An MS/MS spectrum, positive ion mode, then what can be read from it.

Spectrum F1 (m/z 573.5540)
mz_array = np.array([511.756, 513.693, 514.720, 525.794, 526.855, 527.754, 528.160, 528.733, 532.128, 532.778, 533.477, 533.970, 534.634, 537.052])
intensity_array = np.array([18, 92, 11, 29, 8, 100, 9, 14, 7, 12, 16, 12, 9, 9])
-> Likely inorganic or metal-containing ion. Elutes at 18.9 min.

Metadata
Sample origin: Fungi
Instrument: amaZon X
Preparation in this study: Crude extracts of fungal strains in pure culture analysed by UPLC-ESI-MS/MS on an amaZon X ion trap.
Material: crude extract of pure fungal culture
Method: UPLC-ESI-MS/MS, amaZon X
Setting: root endosphere isolate
Data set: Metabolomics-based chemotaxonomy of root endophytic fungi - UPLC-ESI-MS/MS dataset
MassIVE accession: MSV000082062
